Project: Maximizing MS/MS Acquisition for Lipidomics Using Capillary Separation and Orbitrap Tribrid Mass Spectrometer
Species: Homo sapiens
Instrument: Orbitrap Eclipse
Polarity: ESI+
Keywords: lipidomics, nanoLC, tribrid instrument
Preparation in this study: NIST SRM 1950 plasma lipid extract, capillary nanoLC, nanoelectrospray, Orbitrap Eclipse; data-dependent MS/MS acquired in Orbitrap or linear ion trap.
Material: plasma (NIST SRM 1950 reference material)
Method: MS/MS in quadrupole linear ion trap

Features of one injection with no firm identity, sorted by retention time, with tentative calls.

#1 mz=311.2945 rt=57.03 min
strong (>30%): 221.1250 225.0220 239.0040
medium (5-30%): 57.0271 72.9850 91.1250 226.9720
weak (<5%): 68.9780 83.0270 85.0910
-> Ion formula probably C20H39O2+. Much of the strong signal is not assigned to this ion.

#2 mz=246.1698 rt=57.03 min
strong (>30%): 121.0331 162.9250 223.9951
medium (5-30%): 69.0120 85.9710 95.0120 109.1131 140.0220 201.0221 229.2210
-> Ion formula probably C12H24NO4+. This scan alone may not settle the call. Much of the strong signal is not assigned to this ion.

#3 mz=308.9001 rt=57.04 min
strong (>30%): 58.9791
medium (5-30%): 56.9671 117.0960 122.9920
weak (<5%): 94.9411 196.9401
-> Reads as inorganic or metal-containing ion.

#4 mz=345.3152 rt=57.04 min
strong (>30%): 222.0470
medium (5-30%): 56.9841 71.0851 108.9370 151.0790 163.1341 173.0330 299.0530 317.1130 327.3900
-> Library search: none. No formula scored well.

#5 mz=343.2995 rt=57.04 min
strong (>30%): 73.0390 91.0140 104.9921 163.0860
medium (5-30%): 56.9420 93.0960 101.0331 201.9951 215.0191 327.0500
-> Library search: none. No formula scored well.

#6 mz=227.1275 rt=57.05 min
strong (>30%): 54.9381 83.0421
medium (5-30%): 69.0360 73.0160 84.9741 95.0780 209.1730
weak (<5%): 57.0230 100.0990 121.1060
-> Composition C12H19O4+; not identified further. This scan alone may not settle the call. Much of the strong signal is not assigned to this ion.

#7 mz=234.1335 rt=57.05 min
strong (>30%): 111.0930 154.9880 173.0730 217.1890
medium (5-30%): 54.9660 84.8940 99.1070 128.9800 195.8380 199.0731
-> Ion formula probably C10H20NO5+. This scan alone may not settle the call. Much of the strong signal is not assigned to this ion.

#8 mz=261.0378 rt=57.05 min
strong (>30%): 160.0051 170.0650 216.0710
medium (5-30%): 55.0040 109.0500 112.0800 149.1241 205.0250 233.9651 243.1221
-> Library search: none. No formula scored well.
